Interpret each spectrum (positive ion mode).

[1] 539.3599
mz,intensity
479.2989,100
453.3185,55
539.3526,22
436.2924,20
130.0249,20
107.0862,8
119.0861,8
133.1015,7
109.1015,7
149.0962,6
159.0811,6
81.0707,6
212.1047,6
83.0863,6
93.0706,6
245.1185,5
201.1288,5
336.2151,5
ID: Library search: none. No confident formula. Fragments with one fitting formula: 133.1015 C10H13+, 119.0861 C9H11+, 109.1015 C8H13+, 107.0862 C8H11+, 93.0706 C7H9+, 83.0863 C6H11+, 81.0707 C6H9+. RT = 5.2 min

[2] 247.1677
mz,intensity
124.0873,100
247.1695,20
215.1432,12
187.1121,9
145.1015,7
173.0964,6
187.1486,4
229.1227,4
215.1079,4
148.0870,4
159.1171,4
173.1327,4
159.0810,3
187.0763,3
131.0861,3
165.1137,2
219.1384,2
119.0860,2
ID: Composition C16H23O2+; not identified further. RT = 5.2 min

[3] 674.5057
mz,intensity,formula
117.0914,100,C6H13O2+
175.1333,39,C9H19O3+
115.0760,14,C6H11O2+
233.1747,13,C12H25O4+
117.0552,6,C5H9O3+
99.0813,6,C6H11O+
101.0966,4,
291.2182,4,
145.0864,3,
81.0704,3,
125.0965,3,
87.0448,3,
157.1232,3,
131.0707,2,
97.1015,2,
97.0658,2,
93.0704,2,
379.1493,2,
ID: [M+NH4]+ of C33H68O12, probably PPG (11), CC(O)COC(C)COC(C)COC(C)COC(C)COC(C)COC(C)COC(C)COC(C)COC(C)COC(C)CO. Likely class: Organooxygen compounds. Estimated probability 0.70. RT = 5.2 min.
Structure candidates for C33H68O12 [M+NH4]+, most likely first: PPG (11), CC(O)COC(C)COC(C)COC(C)COC(C)COC(C)COC(C)COC(C)COC(C)COC(C)COC(C)CO, p=0.70; not listed, p=0.30

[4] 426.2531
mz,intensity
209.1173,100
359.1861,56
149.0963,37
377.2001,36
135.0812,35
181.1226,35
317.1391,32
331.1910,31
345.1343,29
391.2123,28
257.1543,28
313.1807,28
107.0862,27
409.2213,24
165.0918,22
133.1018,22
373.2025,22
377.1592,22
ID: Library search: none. No confident formula. Fragments with one fitting formula: 135.0812 C9H11O+, 133.1018 C10H13+, 107.0862 C8H11+. RT = 5.2 min

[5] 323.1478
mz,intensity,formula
323.1472,100,C15H24NaO6+ precursor
231.1382,28,C15H19O2+ loss of H5NaO4
291.1232,22,
251.1260,19,C12H20NaO4+ loss of C3H4O2
291.1593,14,
263.1263,14,C13H20NaO4+ loss of C2H4O2
245.1542,12,
273.1482,12,
231.1032,9,C14H15O3+ loss of CH9NaO3
263.1648,9,
161.0963,8,C11H13O+ loss of C4H11NaO5
217.1223,8,C14H17O2+ loss of CH7NaO4
185.1324,8,C14H17+ loss of CH7NaO6
189.1279,7,C13H17O+ loss of C2H7NaO5
249.1482,7,C13H22NaO3+ loss of C2H2O3
189.0914,7,C12H13O2+ loss of C3H11NaO4
203.1442,7,C14H19O+ loss of CH5NaO5
203.1068,7,C13H15O2+ loss of C2H9NaO4
ID: Best ion formula, uncertain: C15H24NaO6+. This scan alone may not settle the call. Estimated probability 0.78. RT = 5.2 min

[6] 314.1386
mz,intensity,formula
314.1395,100,C18H20NO4+ precursor
138.0916,33,C8H12NO+ loss of C10H8O3
149.0235,24,C8H5O3+ from *C(=O)c1ccccc1C(=O)O
268.0971,22,C16H14NO3+ loss of C2H6O
296.1285,21,C18H18NO3+ loss of H2O
240.1024,17,C15H14NO2+ loss of C3H6O2
166.1231,16,C10H16NO+ from *c1ccc(N(CC)CC)cc1O
187.1121,13,C13H15O+ loss of C5H5NO3
219.1381,12,
265.1440,11,
205.1226,11,C13H17O2+ loss of C5H3NO2
145.1016,10,C11H13+ loss of C7H7NO4
215.1072,10,C14H15O2+ loss of C4H5NO2
121.1017,9,C9H13+ loss of C9H7NO4
95.0861,9,C7H11+
285.1001,8,C16H15NO4+•
247.1324,7,
279.1616,7,
ID: [M+H]+ of C18H19NO4, probably 2-[4-(Diethylamino)-2-hydroxybenzoyl]benzoic acid, CCN(CC)c1ccc(C(=O)c2ccccc2C(=O)O)c(O)c1. Likely class: Benzene and substituted derivatives. Estimated probability 0.75. RT = 5.2 min.
Structure candidates for C18H19NO4 [M+H]+, most likely first: 2-[4-(Diethylamino)-2-hydroxybenzoyl]benzoic acid, CCN(CC)c1ccc(C(=O)c2ccccc2C(=O)O)c(O)c1, p=0.75; CCN(C)c1cc(O)c(C(=O)c2ccccc2C(=O)O)cc1C, p=0.04; not listed, p=0.21

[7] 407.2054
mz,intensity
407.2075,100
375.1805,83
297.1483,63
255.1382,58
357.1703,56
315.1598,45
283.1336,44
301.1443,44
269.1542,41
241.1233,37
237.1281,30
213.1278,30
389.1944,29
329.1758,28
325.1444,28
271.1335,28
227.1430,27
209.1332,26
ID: Reads as calcium adduct ion (CaC14H36N2O7Na+). Estimated probability 0.69. RT = 5.2 min

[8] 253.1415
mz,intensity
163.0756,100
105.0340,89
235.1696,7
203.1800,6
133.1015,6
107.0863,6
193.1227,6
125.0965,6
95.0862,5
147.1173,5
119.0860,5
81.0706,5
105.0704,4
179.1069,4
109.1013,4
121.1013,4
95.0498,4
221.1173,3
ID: Best ion formula, uncertain: C12H22NaO4+. The call may need more than this one scan. RT = 5.2 min

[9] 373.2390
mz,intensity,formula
237.1124,100,C13H17O4+ loss of C10H16
373.2384,59,C23H33O4+ precursor
219.1018,17,C13H15O3+ loss of C10H18O
341.1753,3,
355.2280,3,
313.1802,2,
177.0914,2,
295.1695,2,
313.1440,2,
299.1648,2,
281.1537,2,
317.1742,2,
253.1227,2,
107.0855,2,
149.1323,2,
271.1695,1,
173.0959,1,
121.1012,1,
ID: Best ion formula, uncertain: C23H33O4+. Estimated probability 0.78. RT = 5.3 min

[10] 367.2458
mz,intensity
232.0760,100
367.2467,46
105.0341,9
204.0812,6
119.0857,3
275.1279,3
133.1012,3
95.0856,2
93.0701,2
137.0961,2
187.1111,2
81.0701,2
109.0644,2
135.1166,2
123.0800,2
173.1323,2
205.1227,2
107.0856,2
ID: Best ion formula, uncertain: C19H36NaO5+. Another ion of the same compound would help confirm this. Some main peaks are unassigned, so the spectrum may be mixed. RT = 5.3 min

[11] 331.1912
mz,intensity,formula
331.1906,100,C20H27O4+ precursor
299.1285,62,
257.1179,61,C16H17O3+ loss of C4H10O
313.1805,35,C20H25O3+ loss of H2O
271.1335,35,C17H19O3+ loss of C3H8O
239.1076,30,
299.1647,29,C19H23O3+ loss of CH4O
89.0603,29,
271.1666,28,
285.1856,27,C19H25O2+ loss of CH2O2
119.0862,25,C9H11+
257.1543,22,C17H21O2+ loss of C3H6O2
229.1228,21,C15H17O2+ loss of C5H10O2
81.0707,21,C6H9+
183.1174,20,C14H15+ loss of C6H12O4
133.1015,19,C10H13+ loss of C10H14O4
211.1123,18,C15H15O+ loss of C5H12O3
285.1499,18,C18H21O3+ loss of C2H6O
ID: Composition C20H27O4+; not identified further. Estimated probability 0.99. RT = 5.3 min

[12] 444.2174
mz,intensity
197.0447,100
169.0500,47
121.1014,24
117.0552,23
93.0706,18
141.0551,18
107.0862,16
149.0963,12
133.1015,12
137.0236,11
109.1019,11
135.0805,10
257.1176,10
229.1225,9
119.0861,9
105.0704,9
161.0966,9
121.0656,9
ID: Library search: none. Formula candidates: C20H34N3O6S+ (96% of fragment height). Fragments with one fitting formula: 133.1015 C10H13+, 121.1014 C9H13+, 121.0656 C8H9O+, 119.0861 C9H11+, 117.0552 C5H9O3+, 109.1019 C8H13+, 107.0862 C8H11+, 105.0704 C8H9+, 93.0706 C7H9+. RT = 5.3 min

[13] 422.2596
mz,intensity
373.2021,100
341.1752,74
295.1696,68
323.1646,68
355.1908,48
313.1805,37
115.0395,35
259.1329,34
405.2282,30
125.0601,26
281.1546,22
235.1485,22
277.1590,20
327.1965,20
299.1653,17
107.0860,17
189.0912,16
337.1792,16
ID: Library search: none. No confident formula. Fragments with one fitting formula: 125.0601 C7H9O2+, 115.0395 C5H7O3+, 107.0860 C8H11+. RT = 5.4 min

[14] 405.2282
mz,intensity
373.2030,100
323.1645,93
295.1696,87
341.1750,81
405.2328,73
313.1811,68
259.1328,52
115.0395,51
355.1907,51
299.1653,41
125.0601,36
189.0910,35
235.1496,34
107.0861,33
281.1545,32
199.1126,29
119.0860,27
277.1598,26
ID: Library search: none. Formula candidates: C23H33O6+ (91% of fragment height). Assuming C23H33O6+: main product ions: 373.2030 C22H29O5+, 355.1907 C22H27O4+, 341.1750 C21H25O4+, 323.1645 C21H23O3+, 313.1811 C20H25O3+, 299.1653 C19H23O3+, 295.1696 C20H23O2+, 277.1598 C20H21O+, 259.1328 C16H19O3+, 199.1126 C14H15O+, 189.0910 C12H13O2+, 125.0601 C7H9O2+, 119.0860 C9H11+, 115.0395 C5H7O3+, 107.0861 C8H11+. Neutral losses: CH4O to 373.2030. RT = 5.4 min

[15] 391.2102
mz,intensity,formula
149.0236,100,C8H5O3+
359.1862,15,C21H27O5+ loss of CH4O
119.0861,12,C9H11+
107.0862,12,C8H11+
313.1809,12,C20H25O3+ loss of C2H6O3
327.1603,11,C20H23O4+ loss of C2H8O2
159.1176,10,C12H15+
123.1172,10,C9H15+
331.1909,10,C20H27O4+ loss of C2H4O2
121.1016,10,C9H13+
239.1080,9,
175.1122,9,C12H15O+
135.0812,9,C9H11O+
81.0706,9,C6H9+
187.1124,9,C13H15O+
95.0862,9,C7H11+
299.1650,8,C19H23O3+ loss of C3H8O3
225.1278,8,C16H17O+ loss of C6H14O5
ID: Likely formula C22H30O6 ([M+H]+, ion C22H31O6+). Estimated probability 0.86. RT = 5.4 min

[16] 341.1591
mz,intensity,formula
341.1571,100,C15H26NaO7+ precursor
133.1011,11,C10H13+
93.0705,11,C7H9+
151.1122,8,C10H15O+ loss of C5H11NaO6
285.0949,5,C11H18NaO7+ loss of C4H8
107.0860,5,C8H11+
149.0960,4,C10H13O+ loss of C5H13NaO6
81.0705,4,C6H9+
161.0955,4,
169.1221,3,C10H17O2+ loss of C5H9NaO5
119.0858,3,C9H11+
105.0701,3,C8H9+
99.0445,3,C5H7O2+
217.1217,3,C12H18NaO2+ loss of C3H8O5
281.1538,3,
145.1011,3,C11H13+ loss of C4H13NaO7
309.1473,3,
225.1272,3,
ID: Likely formula C15H26O7 ([M+Na]+, ion C15H26NaO7+). Likely class: Carboxylic acids and derivatives. Another ion of the same compound would help confirm this. Estimated probability 0.87. RT = 5.5 min

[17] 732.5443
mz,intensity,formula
117.0914,100,C6H13O2+
175.1331,39,C9H19O3+
233.1757,15,C12H25O4+
115.0760,15,C6H11O2+
99.0810,7,C6H11O+
291.2166,5,C15H31O5+
87.0449,5,C4H7O2+
243.1096,4,C8H19O8+
95.0865,4,
160.0739,3,
306.9735,3,
543.0635,3,
ID: [M+NH4]+ of C36H74O13, probably PPG (12), CC(O)COC(C)COC(C)COC(C)COC(C)COC(C)COC(C)COC(C)COC(C)COC(C)COC(C)COC(C)CO. Likely class: Organooxygen compounds. Estimated probability 0.78. RT = 5.5 min.
Structure candidates for C36H74O13 [M+NH4]+, most likely first: PPG (12), CC(O)COC(C)COC(C)COC(C)COC(C)COC(C)COC(C)COC(C)COC(C)COC(C)COC(C)COC(C)CO, p=0.78; not listed, p=0.22

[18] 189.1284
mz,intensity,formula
189.1278,100,C13H17O+ precursor
133.1014,26,C10H13+ loss of C3H4O
101.0603,15,
129.0551,14,
111.0445,13,
161.1332,12,C12H17+ loss of CO
119.0858,11,C9H11+ loss of C4H6O
147.0657,8,
171.1173,7,C13H15+ loss of H2O
105.0704,7,C8H9+ loss of C5H8O
147.1171,6,C11H15+ loss of C2H2O
148.0876,5,
147.0803,5,C10H11O+ loss of C3H6
156.0937,5,C12H12+•
83.0499,5,C5H7O+ loss of C8H10
145.1016,4,C11H13+ loss of C2H4O
161.0963,4,C11H13O+ loss of C2H4
121.9729,4,
ID: Best ion formula, uncertain: C13H17O+. Estimated probability 0.86. RT = 5.5 min

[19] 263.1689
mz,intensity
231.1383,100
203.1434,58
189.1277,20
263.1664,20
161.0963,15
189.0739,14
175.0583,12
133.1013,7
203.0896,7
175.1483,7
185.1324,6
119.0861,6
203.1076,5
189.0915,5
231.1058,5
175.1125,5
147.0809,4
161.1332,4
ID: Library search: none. No confident formula. RT = 5.5 min

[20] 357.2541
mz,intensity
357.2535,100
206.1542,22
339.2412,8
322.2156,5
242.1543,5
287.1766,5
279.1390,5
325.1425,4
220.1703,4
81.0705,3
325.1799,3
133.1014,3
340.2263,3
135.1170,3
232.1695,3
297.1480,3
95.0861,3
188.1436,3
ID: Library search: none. No confident formula. Fragments with one fitting formula: 135.1170 C10H15+, 133.1014 C10H13+, 95.0861 C7H11+, 81.0705 C6H9+. RT = 5.6 min

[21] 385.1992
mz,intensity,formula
385.2007,100,C23H29O5+ precursor
353.1744,60,C22H25O4+ loss of CH4O
325.1805,60,C21H25O3+ loss of C2H4O2
311.1640,30,C20H23O3+ loss of C3H6O2
298.1579,27,C19H22O3+•
283.1337,21,C18H19O3+ loss of C5H10O2
293.1540,21,C20H21O2+ loss of C3H8O3
175.1123,20,C12H15O+
283.1696,20,C19H23O2+ loss of C4H6O3
297.1494,17,C19H21O3+ loss of C4H8O2
357.2059,16,C22H29O4+ loss of CO
115.0758,16,C6H11O2+
229.1235,16,C15H17O2+ loss of C8H12O3
115.0396,15,C5H7O3+
225.1276,15,C16H17O+ loss of C7H12O4
109.0654,15,C7H9O+
119.0860,14,C9H11+
265.1587,14,C19H21O+ loss of C4H8O4
ID: Best ion formula, uncertain: C23H29O5+. This scan alone may not settle the call. Estimated probability 0.69. RT = 5.6 min

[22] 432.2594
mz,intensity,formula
259.1333,100,
291.1598,95,
231.1383,87,C15H19O2+
323.1866,53,C18H27O5+ loss of C3H11NO3
263.1646,30,
213.1281,22,C15H17O+
383.2109,19,
203.1432,18,C14H19O+
119.0859,18,C9H11+
189.0914,17,C12H13O2+
401.2184,17,C20H33O8+ loss of CH5N
189.1279,16,C13H17O+
135.0809,14,C9H11O+
241.1223,12,
203.1069,11,C13H15O2+
217.1227,10,C14H17O2+
127.0759,10,C7H11O2+
171.1174,9,C13H15+
ID: Likely formula C21H34O8 ([M+NH4]+, ion C21H38NO8+). This scan alone may not settle the call. Estimated probability 0.85. RT = 5.6 min

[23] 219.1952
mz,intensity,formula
89.0604,100,
161.1328,22,
101.0967,21,C6H13O+ loss of C6H14O2
107.0709,14,C4H11O3+ loss of C8H16
201.1645,13,
83.0863,13,C6H11+ loss of C6H16O3
159.1173,11,
145.1017,8,
145.1227,7,C8H17O2+ loss of C4H10O
105.0704,7,
177.1279,6,
173.1327,6,
119.0859,6,
121.0650,6,
133.1014,5,
121.1018,5,C9H13+ loss of C3H14O3
163.1333,5,C8H19O3+ loss of C4H8
201.1280,4,
ID: [M+H]+ of C12H26O3; a weak lead is 1-[2-(2-butoxyethoxy)ethoxy]butane, CCCCOCCOCCOCCCC or something close to it. Likely class: Organooxygen compounds. Estimated probability 0.51. RT = 5.7 min

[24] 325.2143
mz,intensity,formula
131.1070,100,C7H15O2+ loss of C15H14
213.0890,71,
251.1432,36,C18H19O+ loss of C4H10O
209.1170,17,
82.9899,11,
293.1536,10,
237.1100,9,
123.0212,8,
187.1486,8,C14H19+ loss of C8H10O2
293.1782,7,
233.1547,6,C15H21O2+ loss of C7H8
325.2169,6,C22H29O2+ precursor
247.1699,6,C16H23O2+ loss of C6H6
99.0812,5,C6H11O+
107.0861,5,C8H11+
145.1015,5,C11H13+ loss of C11H16O2
215.1439,5,C15H19O+ loss of C7H10O
177.1644,4,C13H21+ loss of C9H8O2
ID: Best ion formula, uncertain: C22H29O2+. Estimated probability 0.74. RT = 5.8 min

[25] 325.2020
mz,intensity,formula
209.1175,100,C12H17O3+ loss of C6H12O2
237.1124,92,C13H17O4+ loss of C5H12O
269.1388,16,C14H21O5+ loss of C4H8
293.1751,11,C17H25O4+ loss of CH4O
153.0549,10,C8H9O3+ loss of C10H20O2
131.1069,7,C7H15O2+ loss of C11H14O3
191.1070,6,C12H15O2+ loss of C6H14O3
181.0498,6,C9H9O4+ loss of C9H20O
111.0445,5,C6H7O2+
325.2044,4,C18H29O5+ precursor
187.1489,4,C14H19+ loss of C4H10O5
233.1536,4,
213.0899,3,
181.1222,3,
219.1015,3,
163.1120,3,
247.1694,3,
115.0393,3,
ID: Likely formula C18H28O5 ([M+H]+, ion C18H29O5+). Estimated probability 0.83. RT = 5.9 min

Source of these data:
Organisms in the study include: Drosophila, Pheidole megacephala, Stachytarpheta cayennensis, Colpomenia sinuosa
Mass spectrometer: Q Exactive
Material: seawater dissolved organic matter
Extract: methanol (100%)
Latitude and longitude as deposited: 21.63 N, 158.05 W
Method: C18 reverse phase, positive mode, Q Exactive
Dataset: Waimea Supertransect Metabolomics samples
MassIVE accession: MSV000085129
